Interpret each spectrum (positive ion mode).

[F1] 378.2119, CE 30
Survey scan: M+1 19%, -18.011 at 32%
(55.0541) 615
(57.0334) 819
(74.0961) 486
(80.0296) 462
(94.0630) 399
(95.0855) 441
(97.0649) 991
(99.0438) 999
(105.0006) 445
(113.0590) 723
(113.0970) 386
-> Composition C17H32NO8+; not identified further. A better scan would help confirm this. Elutes at 27.3 min.
Fragment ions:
  55.0541: C4H7+
  57.0334: C3H5O+
  95.0855: C7H11+
  97.0649: C6H9O+
  99.0438: C5H7O2+
  113.0590: C6H9O2+

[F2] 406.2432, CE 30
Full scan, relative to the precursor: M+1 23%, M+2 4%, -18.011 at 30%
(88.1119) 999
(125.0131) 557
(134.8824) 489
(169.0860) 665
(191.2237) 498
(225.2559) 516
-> Ion formula probably C19H36NO8+. A better scan would help confirm this. Elutes at 27.3 min.

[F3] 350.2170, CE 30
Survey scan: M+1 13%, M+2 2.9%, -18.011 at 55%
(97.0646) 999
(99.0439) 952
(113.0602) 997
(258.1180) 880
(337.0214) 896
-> Ion formula probably C16H32NO7+. Elutes at 27.3 min.
Chance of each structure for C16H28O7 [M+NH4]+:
  C=CC(C)CC(=O)OC1C(OC)C(COC)OC(OC)C1OC: 0.15
  other: 0.85
Fragment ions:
  97.0646: C6H9O+
  99.0439: C5H7O2+
  113.0602: C6H9O2+

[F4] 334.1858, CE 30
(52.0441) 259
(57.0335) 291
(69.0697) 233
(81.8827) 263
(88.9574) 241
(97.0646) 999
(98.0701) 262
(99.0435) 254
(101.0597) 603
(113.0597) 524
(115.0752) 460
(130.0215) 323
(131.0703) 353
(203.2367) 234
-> Ion formula probably C15H28NO7+. A better scan would help confirm this. The spectrum may be mixed. Elutes at 27.3 min.
Fragment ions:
  57.0335: C3H5O+
  69.0697: C5H9+
  97.0646: C6H9O+
  99.0435: C5H7O2+
  101.0597: C5H9O2+
  113.0597: C6H9O2+
  115.0752: C6H11O2+
  131.0703: C6H11O3+

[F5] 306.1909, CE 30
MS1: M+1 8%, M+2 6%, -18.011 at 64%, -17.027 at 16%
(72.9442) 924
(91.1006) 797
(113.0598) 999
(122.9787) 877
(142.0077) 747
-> Composition C14H28NO6+; not identified further. A better scan would help confirm this. Much of the strong signal is not assigned to this ion. Elutes at 27.3 min.

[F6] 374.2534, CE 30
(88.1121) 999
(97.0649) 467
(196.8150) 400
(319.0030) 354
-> Ion formula probably C19H36NO6+. A better scan would help confirm this. The spectrum may be mixed. Elutes at 27.3 min.
Fragment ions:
  88.1121: C5H14N+
  97.0649: C6H9O+

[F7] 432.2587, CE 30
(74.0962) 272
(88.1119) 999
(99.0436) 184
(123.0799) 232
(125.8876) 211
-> Ion formula probably C21H38NO8+. A better scan would help confirm this. The spectrum may be mixed. Elutes at 27.3 min.
Fragment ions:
  74.0962: C4H12N+
  88.1119: C5H14N+
  99.0436: C5H7O2+
  123.0799: C8H11O+

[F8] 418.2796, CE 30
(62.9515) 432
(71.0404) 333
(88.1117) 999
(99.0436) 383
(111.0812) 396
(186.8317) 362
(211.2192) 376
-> Ion formula probably C21H40NO7+. A better scan would help confirm this. The spectrum may be mixed. Elutes at 27.3 min.
Fragment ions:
  88.1117: C5H14N+
  99.0436: C5H7O2+
  111.0812: C7H11O+

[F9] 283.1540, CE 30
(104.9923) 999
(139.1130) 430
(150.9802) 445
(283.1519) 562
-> Ion formula probably C15H23O5+. Another ion of the same compound would help confirm this. Much of the strong signal is not assigned to this ion. The spectrum may be mixed. Elutes at 27.3 min.

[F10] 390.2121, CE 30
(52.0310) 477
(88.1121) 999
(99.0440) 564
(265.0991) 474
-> Ion formula probably C18H32NO8+. A better scan would help confirm this. The spectrum may be mixed. Elutes at 27.3 min.
Fragment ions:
  88.1121: C5H14N+
  99.0440: C5H7O2+

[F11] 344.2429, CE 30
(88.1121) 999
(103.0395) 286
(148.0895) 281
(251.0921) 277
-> Ion formula probably C18H34NO5+. The spectrum may be mixed. Elutes at 27.3 min.
Fragment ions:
  88.1121: C5H14N+
  103.0395: C4H7O3+

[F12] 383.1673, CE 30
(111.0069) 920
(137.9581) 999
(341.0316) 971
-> Ion formula probably C17H28NaO8+. Another ion of the same compound would help confirm this. The spectrum may be mixed. Elutes at 27.3 min.

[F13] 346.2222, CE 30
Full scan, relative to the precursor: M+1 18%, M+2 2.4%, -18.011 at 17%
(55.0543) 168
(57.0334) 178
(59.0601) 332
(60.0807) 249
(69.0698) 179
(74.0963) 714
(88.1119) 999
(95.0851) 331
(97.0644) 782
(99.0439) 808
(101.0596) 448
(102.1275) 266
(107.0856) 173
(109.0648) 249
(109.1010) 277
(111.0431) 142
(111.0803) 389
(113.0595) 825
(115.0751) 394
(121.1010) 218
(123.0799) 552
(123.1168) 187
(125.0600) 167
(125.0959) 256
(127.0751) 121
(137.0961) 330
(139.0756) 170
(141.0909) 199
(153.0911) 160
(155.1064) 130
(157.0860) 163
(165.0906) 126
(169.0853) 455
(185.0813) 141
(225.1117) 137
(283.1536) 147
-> Ion formula probably C17H32NO6+. A better scan would help confirm this. Elutes at 27.3 min.
Fragment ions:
  55.0543: C4H7+
  57.0334: C3H5O+
  60.0807: C3H10N+
  69.0698: C5H9+
  74.0963: C4H12N+
  88.1119: C5H14N+
  95.0851: C7H11+
  97.0644: C6H9O+
  99.0439: C5H7O2+
  101.0596: C5H9O2+
  102.1275: C6H16N+
  107.0856: C8H11+
  109.0648: C7H9O+
  109.1010: C8H13+
  111.0431: C6H7O2+
  111.0803: C7H11O+
  113.0595: C6H9O2+
  115.0751: C6H11O2+
  121.1010: C9H13+
  123.0799: C8H11O+
  123.1168: C9H15+
  125.0600: C7H9O2+
  125.0959: C8H13O+
  127.0751: C7H11O2+
  137.0961: C9H13O+
  139.0756: C8H11O2+
  141.0909: C8H13O2+
  153.0911: C9H13O2+
  155.1064: C9H15O2+
  157.0860: C8H13O3+
  165.0906: C10H13O2+
  169.0853: C9H13O3+
  185.0813: C9H13O4+
  283.1536: C15H23O5+

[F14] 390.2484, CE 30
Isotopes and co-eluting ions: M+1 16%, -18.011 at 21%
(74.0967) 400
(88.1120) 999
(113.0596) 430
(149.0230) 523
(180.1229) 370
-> Ion formula probably C19H36NO7+. Elutes at 27.3 min.
Fragment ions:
  74.0967: C4H12N+
  88.1120: C5H14N+
  113.0596: C6H9O2+
  149.0230: C8H5O3+
  180.1229: C7H18NO4+

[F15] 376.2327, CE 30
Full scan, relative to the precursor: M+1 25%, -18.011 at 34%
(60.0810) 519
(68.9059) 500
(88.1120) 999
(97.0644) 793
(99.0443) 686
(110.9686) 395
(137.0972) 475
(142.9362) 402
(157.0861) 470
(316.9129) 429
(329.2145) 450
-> Ion formula probably C18H34NO7+. A better scan would help confirm this. Elutes at 27.3 min.
Fragment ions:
  60.0810: C3H10N+
  88.1120: C5H14N+
  97.0644: C6H9O+
  99.0443: C5H7O2+
  157.0861: C8H13O3+

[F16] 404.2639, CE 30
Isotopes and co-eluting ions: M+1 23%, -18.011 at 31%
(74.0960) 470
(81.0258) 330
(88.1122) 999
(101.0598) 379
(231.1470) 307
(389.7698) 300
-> Ion formula probably C20H38NO7+. A better scan would help confirm this. Elutes at 27.3 min.
Fragment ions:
  74.0960: C4H12N+
  88.1122: C5H14N+
  101.0598: C5H9O2+

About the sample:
Organism: Caenorhabditis elegans
Mass spectrometer: Thermo Orbitrap ID-X Tribrid
This injection: time: day 1 adult; medium: NGM plates with OP50, 51 mM NaCl; method: positive mode lipidomics, C18; material: whole worms (day 1 adults); genotype: osm-8(dr170) ptr-23(dr180) double mutant; sample source: C.Elegans tissue
Study: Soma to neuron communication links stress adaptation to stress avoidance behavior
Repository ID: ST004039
